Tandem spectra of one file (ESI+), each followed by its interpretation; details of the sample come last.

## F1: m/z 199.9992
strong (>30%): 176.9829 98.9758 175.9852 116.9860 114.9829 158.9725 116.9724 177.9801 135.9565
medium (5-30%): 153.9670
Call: Reads as inorganic or metal-containing ion. Retention 38 s. CE 30.

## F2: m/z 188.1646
strong (>30%): 170.1538 [C10H20NO+ loss of H2O]
medium (5-30%): 149.0236 112.1123 [C7H14N+ loss of C3H8O2] 149.0629 99.9217 86.0970 [C5H12N+ loss of C5H10O2] 88.0223 100.0759 [C5H10NO+ loss of C5H12O]
Call: Best ion formula, uncertain: C10H22NO2+. This ion alone may not settle the call. Retention 45 s. CE 30.

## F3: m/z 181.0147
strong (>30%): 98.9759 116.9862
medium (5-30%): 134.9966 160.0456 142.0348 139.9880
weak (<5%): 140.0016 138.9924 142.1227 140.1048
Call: Reads as calcium adduct ion (CaC5H10O3Na+). The spectrum may be mixed. Retention 47 s. CE 30.

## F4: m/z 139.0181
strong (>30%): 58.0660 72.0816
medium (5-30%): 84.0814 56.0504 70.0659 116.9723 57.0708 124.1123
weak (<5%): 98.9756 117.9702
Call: No annotation. The spectrum may be mixed. Retention 47 s. CE 30.

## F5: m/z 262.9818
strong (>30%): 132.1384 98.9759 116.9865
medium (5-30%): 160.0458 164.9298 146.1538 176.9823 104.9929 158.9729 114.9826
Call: No confident match or formula. The spectrum may be mixed. Retention 47 s. CE 30.

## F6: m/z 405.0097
strong (>30%): 97.0289 [C5H5O2+]
medium (5-30%): 92.0786
weak (<5%): 365.8265 98.0324 399.9178 327.8136 155.0323
Call: [M+H]+ of C9H14N2O12P2; best candidate, uncertain: Uridine 5'-diphosphate, O=c1ccn(C2OC(COP(=O)(O)OP(=O)(O)O)C(O)C2O)c(=O)[nH]1. Class: Pyrimidine nucleotides. A better scan would help confirm this. Retention 49 s. CE 30.
Candidates for C9H14N2O12P2 [M+H]+, with the chance of each: 0.57 Uridine 5'-diphosphate, O=c1ccn(C2OC(COP(=O)(O)OP(=O)(O)O)C(O)C2O)c(=O)[nH]1; 0.05 O=c1ccn(C2OC(CO)C(OP(=O)(O)OP(=O)(O)O)C2O)c(=O)[nH]1; 0.03 O=c1ccn(C2OC(COP(=O)(O)O)C(OP(=O)(O)O)C2O)c(=O)[nH]1; 0.35 other

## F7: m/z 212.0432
strong (>30%): 90.0556 [C3H8NO2+ loss of CH3N2O3P] 114.0664 [C4H8N3O+ loss of H3PO4] 212.0432 [precursor]
medium (5-30%): 123.9792 [CH3NO4P+ loss of C3H8N2O] 170.1537 122.9959 88.0762 [C4H10NO+ loss of HN2O4P] 95.0862 88.1129 149.0233
Call: Likely Phosphocreatine, CN(CC(=O)O)C(=N)NP(=O)(O)O (C4H10N3O5P, [M+H]+). Class: Carboxylic acids and derivatives. Retention 51 s. CE 30.
Candidates for C4H10N3O5P [M+H]+, with the chance of each: 0.85 Phosphocreatine, CN(CC(=O)O)C(=N)NP(=O)(O)O; 0.15 other

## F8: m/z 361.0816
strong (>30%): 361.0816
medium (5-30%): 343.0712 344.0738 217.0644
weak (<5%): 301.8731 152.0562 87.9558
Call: Candidate ion formulas, none certain: C12H17N4O7S+, score 0.18. Losses from the precursor: H2O to 343.0712. Retention 53 s. CE 30.

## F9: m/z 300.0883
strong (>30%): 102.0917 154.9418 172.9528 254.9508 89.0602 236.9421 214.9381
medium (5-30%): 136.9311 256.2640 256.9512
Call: By mass alone: 102.0917 C5H12NO+, 89.0602 C4H9O2+. Often a marker: 89.0602 (polyethylene glycol unit); isomers are possible. Retention 54 s. CE 30.

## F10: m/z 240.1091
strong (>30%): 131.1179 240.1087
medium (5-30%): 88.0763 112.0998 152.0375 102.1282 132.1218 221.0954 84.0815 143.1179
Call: Likely 4-(2-Hydroxyethyl)-1-piperazineethanesulfonic acid, O=S(=O)(O)CCN1CCN(CCO)CC1 (C8H18N2O4S, [M+H]+). Class: Diazinanes. What was isolated is the M+1 isotope of that ion. Retention 55 s. CE 30.

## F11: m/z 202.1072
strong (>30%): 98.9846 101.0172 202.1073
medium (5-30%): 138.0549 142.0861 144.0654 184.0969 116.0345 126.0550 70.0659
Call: Best ion formula, uncertain: C9H16NO4+. This ion alone may not settle the call. Some main peaks are unassigned, so the spectrum may be mixed. Retention 56 s. CE 30.

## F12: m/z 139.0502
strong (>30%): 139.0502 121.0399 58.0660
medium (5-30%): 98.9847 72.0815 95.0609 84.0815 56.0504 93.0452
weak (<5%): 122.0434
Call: [M+H]+ of C6H6N2O2; a weak lead is Urocanic acid, O=C(O)C=Cc1cnc[nH]1 or something close to it. Retention 57 s. CE 30.

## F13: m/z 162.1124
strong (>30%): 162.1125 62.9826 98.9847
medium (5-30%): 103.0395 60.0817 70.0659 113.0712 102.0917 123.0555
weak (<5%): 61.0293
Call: The ion is C7H16NO3+. Retention 57 s. CE 30.

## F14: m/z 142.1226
strong (>30%): 124.9377 102.1282 58.0660 [C3H8N+ loss of C5H8O] 139.0502 98.9847 72.0815 [C4H10N+ loss of C4H6O] 121.0399 84.0814 [C5H10N+ loss of C3H6O]
medium (5-30%): 98.0606 [C5H8NO+ loss of C3H8] 56.0504 [C3H6N+ loss of C5H10O]
Call: Ion C8H16NO+, likely [M+H]+ of C8H15NO; structure open. The spectrum may be mixed. Retention 57 s. CE 30.

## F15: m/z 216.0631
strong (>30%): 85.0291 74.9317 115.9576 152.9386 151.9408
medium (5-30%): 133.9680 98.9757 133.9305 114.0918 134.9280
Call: Best ion formula, uncertain: C5H15NO6P+. The call may need more than this one scan. Some main peaks are unassigned, so the spectrum may be mixed. Retention 57 s. CE 30.

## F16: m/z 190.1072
strong (>30%): 130.0500 [C5H8NO3+ loss of C3H8O] 84.0451 [C4H6NO+ loss of C4H10O3] 80.9486 170.1540
medium (5-30%): 104.9927 82.9456 190.1072 [precursor] 149.0232 62.9825 173.0294
Call: Best ion formula, uncertain: C8H16NO4+. Class: Carboxylic acids and derivatives. Retention 58 s. CE 30.

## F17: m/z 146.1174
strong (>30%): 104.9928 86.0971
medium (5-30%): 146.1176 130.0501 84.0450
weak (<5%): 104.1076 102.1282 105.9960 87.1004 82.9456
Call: The ion is C7H16NO2+. Some main peaks are unassigned, so the spectrum may be mixed. Retention 59 s. CE 30.

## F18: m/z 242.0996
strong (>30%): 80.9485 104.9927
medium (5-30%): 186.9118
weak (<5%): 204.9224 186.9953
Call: Best ion formula, uncertain: C9H17NNaO5+. This ion alone may not settle the call. Some main peaks are unassigned, so the spectrum may be mixed. Retention 59 s. CE 30.

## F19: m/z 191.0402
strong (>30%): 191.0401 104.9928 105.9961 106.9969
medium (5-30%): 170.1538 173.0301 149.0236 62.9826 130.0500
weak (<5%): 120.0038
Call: Losses from the precursor: H2O to 173.0301. Retention 59 s. CE 30.

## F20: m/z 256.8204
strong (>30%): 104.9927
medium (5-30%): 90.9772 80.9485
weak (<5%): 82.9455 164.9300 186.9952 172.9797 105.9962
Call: Reads as inorganic or metal-containing ion. Retention 60 s. CE 30.

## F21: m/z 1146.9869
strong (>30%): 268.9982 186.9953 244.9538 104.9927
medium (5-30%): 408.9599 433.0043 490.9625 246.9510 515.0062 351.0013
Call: Reads as salt cluster ion (C26H39O26ClNa15+). Retention 61 s. CE 30.

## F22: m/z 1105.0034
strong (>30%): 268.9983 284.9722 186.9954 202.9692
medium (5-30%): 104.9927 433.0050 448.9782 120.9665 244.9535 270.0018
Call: Reads as salt cluster ion (C26H39O26Na13K+). Retention 63 s. CE 30.

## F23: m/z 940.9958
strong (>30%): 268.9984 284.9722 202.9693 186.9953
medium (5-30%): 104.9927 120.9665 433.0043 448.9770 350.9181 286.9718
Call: Reads as salt cluster ion (C20H33O24PNa11+). Retention 65 s. CE 30.

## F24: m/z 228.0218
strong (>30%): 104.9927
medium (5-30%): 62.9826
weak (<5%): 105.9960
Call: Reads as salt cluster ion (C6H9NO4Na3+). Retention 65 s. CE 30.

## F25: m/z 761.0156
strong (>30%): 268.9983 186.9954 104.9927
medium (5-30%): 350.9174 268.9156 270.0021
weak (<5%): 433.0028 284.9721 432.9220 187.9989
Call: Reads as salt cluster ion (C18H27O18Na10+). Retention 66 s. CE 30.

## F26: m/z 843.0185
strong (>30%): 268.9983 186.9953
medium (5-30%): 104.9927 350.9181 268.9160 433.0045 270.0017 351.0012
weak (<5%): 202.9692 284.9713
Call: Reads as salt cluster ion (C20H30O20Na11+). Retention 67 s. CE 30.

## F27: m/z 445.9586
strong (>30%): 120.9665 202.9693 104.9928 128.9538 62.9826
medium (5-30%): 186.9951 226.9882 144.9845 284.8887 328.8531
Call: Reads as inorganic or metal-containing ion. Retention 68 s. CE 30.

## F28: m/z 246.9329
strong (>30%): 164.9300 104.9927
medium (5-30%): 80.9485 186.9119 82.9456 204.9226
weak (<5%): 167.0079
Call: Reads as inorganic or metal-containing ion. Retention 68 s. CE 30.

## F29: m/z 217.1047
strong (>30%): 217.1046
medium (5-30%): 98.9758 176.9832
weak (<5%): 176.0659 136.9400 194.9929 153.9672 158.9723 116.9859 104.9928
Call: No annotation. Retention 69 s. CE 30.

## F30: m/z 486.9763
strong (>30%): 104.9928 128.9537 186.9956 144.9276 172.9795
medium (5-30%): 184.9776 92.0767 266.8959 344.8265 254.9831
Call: Reads as inorganic or metal-containing ion. Retention 69 s. CE 30.

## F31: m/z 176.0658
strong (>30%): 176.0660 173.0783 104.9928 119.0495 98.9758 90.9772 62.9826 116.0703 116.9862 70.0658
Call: Unassigned. Retention 70 s. CE 30.

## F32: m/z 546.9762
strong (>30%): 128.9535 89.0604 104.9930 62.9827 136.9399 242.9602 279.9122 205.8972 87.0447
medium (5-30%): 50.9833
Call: Reads as inorganic or metal-containing ion. The spectrum may be mixed. Retention 71 s. CE 30.

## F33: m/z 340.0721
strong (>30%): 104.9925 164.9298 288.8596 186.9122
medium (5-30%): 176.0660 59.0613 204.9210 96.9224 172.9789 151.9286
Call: Reads as inorganic or metal-containing ion. Retention 71 s. CE 30.

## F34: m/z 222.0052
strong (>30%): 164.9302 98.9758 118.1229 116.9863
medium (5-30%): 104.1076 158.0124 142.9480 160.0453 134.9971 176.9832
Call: Unassigned. The spectrum may be mixed. Retention 73 s. CE 30.

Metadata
Source: Homo sapiens
MS platform: Thermo Q Exactive Orbitrap
Genotype: IFITM3 overexpression
Material: cultured cells
Strain: K562
Sample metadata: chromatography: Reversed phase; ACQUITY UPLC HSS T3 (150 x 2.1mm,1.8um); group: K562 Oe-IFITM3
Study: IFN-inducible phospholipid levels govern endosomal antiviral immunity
